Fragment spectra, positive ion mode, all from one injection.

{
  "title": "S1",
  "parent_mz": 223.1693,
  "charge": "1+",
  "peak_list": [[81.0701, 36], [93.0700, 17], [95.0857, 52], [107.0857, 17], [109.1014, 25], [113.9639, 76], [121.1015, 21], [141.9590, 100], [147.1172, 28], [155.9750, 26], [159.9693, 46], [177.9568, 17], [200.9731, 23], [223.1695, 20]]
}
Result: Ion formula probably C14H23O2+. Some main peaks are unassigned, so the spectrum may be mixed. RT 4.0 min.

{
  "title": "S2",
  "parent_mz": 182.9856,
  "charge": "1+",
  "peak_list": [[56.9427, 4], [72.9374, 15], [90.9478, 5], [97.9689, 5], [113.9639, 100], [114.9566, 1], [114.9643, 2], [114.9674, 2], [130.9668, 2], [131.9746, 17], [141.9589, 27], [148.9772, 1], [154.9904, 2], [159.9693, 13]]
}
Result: Likely inorganic or metal-containing ion. RT 4.6 min.

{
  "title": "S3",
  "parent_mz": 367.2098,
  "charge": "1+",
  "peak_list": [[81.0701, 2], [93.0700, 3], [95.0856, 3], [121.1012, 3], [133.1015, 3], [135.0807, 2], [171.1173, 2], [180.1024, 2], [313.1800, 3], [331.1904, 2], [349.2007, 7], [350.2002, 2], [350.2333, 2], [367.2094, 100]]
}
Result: Ion formula probably C18H32NaO6+. RT 3.6 min.
Fragment ions: 81.0701: C6H9+ | 93.0700: C7H9+ | 95.0856: C7H11+ | 121.1012: C9H13+ | 133.1015: C10H13+ | 135.0807: C9H11O+ | 171.1173: C13H15+ | 367.2094: C18H32NaO6+ precursor
Structure candidates for C18H32O6 [M+Na]+, most likely first: FA 18:2+4O, CCC(O)C1CC(O)C(C=CC(O)CCCCCCCC(=O)O)O1: 0.19 | delta10-13-PhytoF, CCC1OC(C(O)C=CC(O)CCCCCCCC(=O)O)CC1O: 0.05 | delta14-9-PhytoF, CCC(O)C=CC(O)C1CC(O)C(CCCCCCCC(=O)O)O1: 0.05 | not listed: 0.71

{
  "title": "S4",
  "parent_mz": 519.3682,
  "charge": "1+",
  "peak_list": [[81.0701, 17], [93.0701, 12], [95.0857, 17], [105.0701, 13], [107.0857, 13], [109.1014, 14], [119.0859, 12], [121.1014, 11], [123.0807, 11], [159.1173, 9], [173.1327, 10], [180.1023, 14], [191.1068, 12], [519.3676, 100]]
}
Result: Ion formula probably C31H51O6+. RT 3.9 min.
Fragment ions: 81.0701: C6H9+ | 93.0701: C7H9+ | 95.0857: C7H11+ | 105.0701: C8H9+ | 107.0857: C8H11+ | 109.1014: C8H13+ | 119.0859: C9H11+ | 121.1014: C9H13+ | 123.0807: C8H11O+ | 159.1173: C12H15+ | 173.1327: C13H17+ | 191.1068: C12H15O2+ | 519.3676: C31H51O6+ precursor

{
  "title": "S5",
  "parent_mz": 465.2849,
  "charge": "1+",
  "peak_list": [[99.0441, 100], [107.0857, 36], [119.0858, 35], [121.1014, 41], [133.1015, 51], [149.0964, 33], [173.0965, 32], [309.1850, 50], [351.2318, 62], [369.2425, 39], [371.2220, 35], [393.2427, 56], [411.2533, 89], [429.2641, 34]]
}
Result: Likely formula C26H40O7 ([M+H]+, ion C26H41O7+). RT 3.6 min.
Fragment ions: 99.0441: C5H7O2+ | 107.0857: C8H11+ | 119.0858: C9H11+ | 121.1014: C9H13+ | 133.1015: C10H13+ | 149.0964: C10H13O+ | 173.0965: C12H13O+ | 351.2318: C24H31O2+ | 369.2425: C24H33O3+ | 371.2220: C23H31O4+ | 393.2427: C26H33O3+ | 411.2533: C26H35O4+ | 429.2641: C26H37O5+

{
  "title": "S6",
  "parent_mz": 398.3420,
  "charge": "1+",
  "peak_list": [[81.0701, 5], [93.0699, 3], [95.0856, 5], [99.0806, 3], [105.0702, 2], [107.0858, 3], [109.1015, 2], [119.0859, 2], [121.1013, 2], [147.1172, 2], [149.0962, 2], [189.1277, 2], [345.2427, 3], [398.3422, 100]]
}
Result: Likely formula C27H43NO ([M+H]+, ion C27H44NO+). RT 4.1 min.
Fragment ions: 81.0701: C6H9+ | 93.0699: C7H9+ | 95.0856: C7H11+ | 99.0806: C6H11O+ | 105.0702: C8H9+ | 107.0858: C8H11+ | 109.1015: C8H13+ | 119.0859: C9H11+ | 121.1013: C9H13+ | 147.1172: C11H15+ | 149.0962: C10H13O+ | 189.1277: C13H17O+ | 398.3422: C27H44NO+ precursor
Structure candidates for C27H43NO [M+H]+, most likely first: Solanidine, CC1CCC2C(C)C3C(CC4C5CC=C6CC(O)CCC6(C)C5CCC43C)N2C1: 0.30 | not listed: 0.70

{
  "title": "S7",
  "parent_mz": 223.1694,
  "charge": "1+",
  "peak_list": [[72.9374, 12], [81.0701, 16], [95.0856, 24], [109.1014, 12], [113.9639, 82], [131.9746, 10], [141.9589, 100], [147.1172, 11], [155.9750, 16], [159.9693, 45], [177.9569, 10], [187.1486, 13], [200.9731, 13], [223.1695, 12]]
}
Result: Ion formula probably C14H23O2+. Some main peaks are unassigned, so the spectrum may be mixed. RT 4.4 min.

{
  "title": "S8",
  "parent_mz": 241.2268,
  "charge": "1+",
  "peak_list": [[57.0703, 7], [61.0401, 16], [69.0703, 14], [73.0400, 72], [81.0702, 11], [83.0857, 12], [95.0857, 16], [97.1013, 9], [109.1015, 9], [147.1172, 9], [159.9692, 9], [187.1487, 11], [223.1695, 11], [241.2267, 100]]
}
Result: Likely formula C14H28N2O ([M+H]+, ion C14H29N2O+). RT 4.2 min.
Fragment ions: 57.0703: C4H9+ | 69.0703: C5H9+ | 73.0400: C2H5N2O+ | 81.0702: C6H9+ | 83.0857: C6H11+ | 95.0857: C7H11+ | 97.1013: C7H13+ | 109.1015: C8H13+ | 241.2267: C14H29N2O+ precursor

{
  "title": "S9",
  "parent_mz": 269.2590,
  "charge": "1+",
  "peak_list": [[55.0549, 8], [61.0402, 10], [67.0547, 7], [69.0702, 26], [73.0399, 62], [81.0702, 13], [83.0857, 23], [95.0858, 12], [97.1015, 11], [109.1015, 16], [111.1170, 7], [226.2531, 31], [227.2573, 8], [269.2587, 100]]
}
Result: Likely formula C16H32N2O ([M+H]+, ion C16H33N2O+). RT 4.8 min.
Fragment ions: 55.0549: C4H7+ | 67.0547: C5H7+ | 69.0702: C5H9+ | 73.0399: C2H5N2O+ | 81.0702: C6H9+ | 83.0857: C6H11+ | 95.0858: C7H11+ | 97.1015: C7H13+ | 109.1015: C8H13+ | 111.1170: C8H15+ | 226.2531: C15H32N+ | 269.2587: C16H33N2O+ precursor

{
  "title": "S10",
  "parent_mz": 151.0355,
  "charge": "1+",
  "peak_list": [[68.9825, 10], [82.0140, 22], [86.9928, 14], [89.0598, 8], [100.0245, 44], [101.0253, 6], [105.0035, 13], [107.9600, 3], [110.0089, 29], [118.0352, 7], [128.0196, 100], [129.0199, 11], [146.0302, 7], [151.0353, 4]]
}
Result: Likely magnesium adduct ion: MgC5H7N2O2+. RT 4.1 min.

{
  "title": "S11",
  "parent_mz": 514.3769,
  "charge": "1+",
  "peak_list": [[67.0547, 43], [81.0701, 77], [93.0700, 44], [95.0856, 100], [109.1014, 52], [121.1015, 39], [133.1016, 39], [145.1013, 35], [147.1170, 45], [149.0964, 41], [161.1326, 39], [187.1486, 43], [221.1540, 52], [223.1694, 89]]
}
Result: Ion formula probably C28H52NO7+. This ion alone may not settle the call. RT 4.8 min.
Fragment ions: 67.0547: C5H7+ | 81.0701: C6H9+ | 93.0700: C7H9+ | 95.0856: C7H11+ | 109.1014: C8H13+ | 121.1015: C9H13+ | 133.1016: C10H13+ | 145.1013: C11H13+ | 147.1170: C11H15+ | 149.0964: C10H13O+ | 161.1326: C12H17+ | 187.1486: C14H19+ | 221.1540: C14H21O2+ | 223.1694: C14H23O2+

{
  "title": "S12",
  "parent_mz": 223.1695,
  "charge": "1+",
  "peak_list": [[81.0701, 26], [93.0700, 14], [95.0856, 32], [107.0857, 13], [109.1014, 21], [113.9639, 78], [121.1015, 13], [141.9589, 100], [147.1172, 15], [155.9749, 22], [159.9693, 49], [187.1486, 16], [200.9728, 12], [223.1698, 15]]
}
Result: Ion formula probably C14H23O2+. Some main peaks are unassigned, so the spectrum may be mixed. RT 4.2 min.

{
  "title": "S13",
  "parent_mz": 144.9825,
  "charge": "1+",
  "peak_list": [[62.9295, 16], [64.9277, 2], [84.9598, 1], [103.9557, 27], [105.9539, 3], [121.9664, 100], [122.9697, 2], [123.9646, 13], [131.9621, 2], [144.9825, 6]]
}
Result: Likely inorganic or metal-containing ion. RT 4.7 min.

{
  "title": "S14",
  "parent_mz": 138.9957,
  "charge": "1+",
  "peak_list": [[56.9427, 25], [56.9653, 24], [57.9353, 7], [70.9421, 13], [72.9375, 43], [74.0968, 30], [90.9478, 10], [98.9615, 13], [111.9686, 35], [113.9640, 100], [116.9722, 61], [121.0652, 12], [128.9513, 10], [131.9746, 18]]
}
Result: Likely inorganic or metal-containing ion. RT 4.9 min.

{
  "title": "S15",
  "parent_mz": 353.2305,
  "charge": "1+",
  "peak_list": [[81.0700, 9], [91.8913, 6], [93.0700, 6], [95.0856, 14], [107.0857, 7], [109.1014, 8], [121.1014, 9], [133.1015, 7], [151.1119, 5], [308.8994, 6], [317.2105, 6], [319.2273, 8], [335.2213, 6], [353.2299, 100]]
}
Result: Ion formula probably C18H34NaO5+. This scan alone may not settle the call. RT 3.9 min.
Fragment ions: 81.0700: C6H9+ | 93.0700: C7H9+ | 95.0856: C7H11+ | 107.0857: C8H11+ | 109.1014: C8H13+ | 121.1014: C9H13+ | 133.1015: C10H13+ | 151.1119: C10H15O+ | 353.2299: C18H34NaO5+ precursor

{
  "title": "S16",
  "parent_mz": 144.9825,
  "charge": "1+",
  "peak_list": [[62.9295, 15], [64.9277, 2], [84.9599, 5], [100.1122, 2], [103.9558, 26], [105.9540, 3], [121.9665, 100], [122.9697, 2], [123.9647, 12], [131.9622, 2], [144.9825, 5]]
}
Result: Likely inorganic or metal-containing ion. RT 3.6 min.

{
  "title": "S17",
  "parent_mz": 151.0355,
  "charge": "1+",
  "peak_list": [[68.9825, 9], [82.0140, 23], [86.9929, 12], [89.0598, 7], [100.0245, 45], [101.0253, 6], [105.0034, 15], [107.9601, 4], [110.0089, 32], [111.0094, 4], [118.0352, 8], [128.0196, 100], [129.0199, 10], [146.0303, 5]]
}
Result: Likely magnesium adduct ion: MgC5H7N2O2+. RT 3.9 min.

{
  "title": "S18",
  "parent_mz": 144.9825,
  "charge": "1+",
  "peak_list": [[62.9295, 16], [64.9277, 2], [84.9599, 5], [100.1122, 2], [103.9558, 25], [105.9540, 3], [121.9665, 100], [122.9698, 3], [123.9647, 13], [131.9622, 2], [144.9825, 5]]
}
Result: Likely inorganic or metal-containing ion. RT 3.8 min.

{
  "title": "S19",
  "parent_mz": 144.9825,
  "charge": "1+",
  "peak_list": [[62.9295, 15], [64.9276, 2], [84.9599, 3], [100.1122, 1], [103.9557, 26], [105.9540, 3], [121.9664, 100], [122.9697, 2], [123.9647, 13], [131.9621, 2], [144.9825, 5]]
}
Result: Likely inorganic or metal-containing ion. RT 4.2 min.

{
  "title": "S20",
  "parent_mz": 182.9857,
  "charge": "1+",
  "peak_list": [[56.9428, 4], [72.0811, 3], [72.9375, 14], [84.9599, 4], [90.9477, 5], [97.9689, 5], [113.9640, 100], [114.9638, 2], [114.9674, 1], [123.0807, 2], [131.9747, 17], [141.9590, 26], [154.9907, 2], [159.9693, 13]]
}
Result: Likely inorganic or metal-containing ion. RT 4.1 min.

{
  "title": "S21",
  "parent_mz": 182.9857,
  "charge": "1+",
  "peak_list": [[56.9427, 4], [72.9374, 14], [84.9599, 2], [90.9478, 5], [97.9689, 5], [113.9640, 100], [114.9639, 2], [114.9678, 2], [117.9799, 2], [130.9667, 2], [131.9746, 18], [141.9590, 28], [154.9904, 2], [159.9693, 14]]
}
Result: Likely inorganic or metal-containing ion. RT 4.3 min.

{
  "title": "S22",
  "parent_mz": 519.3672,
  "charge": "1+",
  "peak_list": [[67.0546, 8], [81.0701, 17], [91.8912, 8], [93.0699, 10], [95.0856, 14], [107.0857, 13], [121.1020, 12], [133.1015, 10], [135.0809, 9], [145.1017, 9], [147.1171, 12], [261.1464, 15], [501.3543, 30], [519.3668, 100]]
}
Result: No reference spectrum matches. No formula scored well. Fragments with one fitting formula: 147.1171 C11H15+, 145.1017 C11H13+, 135.0809 C9H11O+, 133.1015 C10H13+, 121.1020 C9H13+, 107.0857 C8H11+, 95.0856 C7H11+, 93.0699 C7H9+, 81.0701 C6H9+, 67.0546 C5H7+. RT 4.3 min.

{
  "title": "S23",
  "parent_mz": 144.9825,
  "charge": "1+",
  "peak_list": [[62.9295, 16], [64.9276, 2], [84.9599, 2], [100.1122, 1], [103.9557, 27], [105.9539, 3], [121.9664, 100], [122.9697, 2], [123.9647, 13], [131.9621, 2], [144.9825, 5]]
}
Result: Likely inorganic or metal-containing ion. RT 4.3 min.

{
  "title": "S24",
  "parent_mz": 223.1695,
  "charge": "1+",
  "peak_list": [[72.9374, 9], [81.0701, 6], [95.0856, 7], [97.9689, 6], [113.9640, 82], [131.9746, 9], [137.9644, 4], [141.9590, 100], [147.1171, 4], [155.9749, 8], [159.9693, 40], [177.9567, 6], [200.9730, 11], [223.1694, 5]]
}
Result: Likely formula C14H22O2 ([M+H]+, ion C14H23O2+). Some main peaks are unassigned, so the spectrum may be mixed. RT 4.8 min.

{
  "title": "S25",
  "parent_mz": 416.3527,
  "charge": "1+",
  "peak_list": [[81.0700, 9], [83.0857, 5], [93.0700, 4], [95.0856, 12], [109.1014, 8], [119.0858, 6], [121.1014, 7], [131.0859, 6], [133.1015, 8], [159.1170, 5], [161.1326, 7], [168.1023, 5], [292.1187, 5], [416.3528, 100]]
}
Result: Likely formula C27H45NO2 ([M+H]+, ion C27H46NO2+). RT 3.6 min.
Fragment ions: 81.0700: C6H9+ | 83.0857: C6H11+ | 93.0700: C7H9+ | 95.0856: C7H11+ | 109.1014: C8H13+ | 119.0858: C9H11+ | 121.1014: C9H13+ | 131.0859: C10H11+ | 133.1015: C10H13+ | 159.1170: C12H15+ | 161.1326: C12H17+ | 168.1023: C9H14NO2+ | 416.3528: C27H46NO2+ precursor
Structure candidates for C27H45NO2 [M+H]+, most likely first: Tomatidine, CC1CCC2(NC1)OC1CC3C4CCC5CC(O)CCC5(C)C4CCC3(C)C1C2C: 0.17 | not listed: 0.83

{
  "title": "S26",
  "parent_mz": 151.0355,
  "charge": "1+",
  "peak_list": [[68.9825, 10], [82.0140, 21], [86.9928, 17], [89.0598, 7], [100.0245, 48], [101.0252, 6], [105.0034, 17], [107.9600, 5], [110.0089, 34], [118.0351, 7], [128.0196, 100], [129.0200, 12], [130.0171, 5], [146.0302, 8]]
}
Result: Likely magnesium adduct ion: MgC5H7N2O2+. RT 4.5 min.

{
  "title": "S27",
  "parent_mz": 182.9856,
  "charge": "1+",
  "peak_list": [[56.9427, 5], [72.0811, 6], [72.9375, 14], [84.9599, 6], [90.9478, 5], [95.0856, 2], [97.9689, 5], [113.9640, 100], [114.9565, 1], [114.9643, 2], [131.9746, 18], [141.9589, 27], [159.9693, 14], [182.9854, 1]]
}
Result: Likely inorganic or metal-containing ion. RT 3.8 min.

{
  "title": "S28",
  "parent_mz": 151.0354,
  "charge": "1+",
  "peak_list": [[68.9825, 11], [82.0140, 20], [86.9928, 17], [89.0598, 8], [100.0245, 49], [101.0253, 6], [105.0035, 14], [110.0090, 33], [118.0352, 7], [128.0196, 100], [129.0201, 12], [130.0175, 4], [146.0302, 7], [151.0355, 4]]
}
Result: Likely magnesium adduct ion: MgC5H7N2O2+. RT 4.8 min.

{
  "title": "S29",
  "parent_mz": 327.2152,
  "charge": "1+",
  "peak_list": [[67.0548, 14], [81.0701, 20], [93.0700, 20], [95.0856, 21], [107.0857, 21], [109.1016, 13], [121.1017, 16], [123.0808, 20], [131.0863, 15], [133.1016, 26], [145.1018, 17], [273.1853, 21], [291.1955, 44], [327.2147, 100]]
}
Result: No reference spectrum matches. No formula scored well. Losses from the precursor: 2 H2O to 291.1955. Fragments with one fitting formula: 145.1018 C11H13+, 133.1016 C10H13+, 131.0863 C10H11+, 123.0808 C8H11O+, 121.1017 C9H13+, 109.1016 C8H13+, 107.0857 C8H11+, 95.0856 C7H11+, 93.0700 C7H9+, 81.0701 C6H9+, 67.0548 C5H7+. RT 3.6 min.

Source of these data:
Organism: Homo sapiens
Mass spectrometer: Q Exactive
Preparation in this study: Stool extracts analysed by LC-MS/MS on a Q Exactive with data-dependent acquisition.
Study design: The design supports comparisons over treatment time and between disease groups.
Material: feces
Clinical group: inflammatory bowel disease
Time: week 2
Study: Untargeted Metabolomics Samples UCSD
Accession: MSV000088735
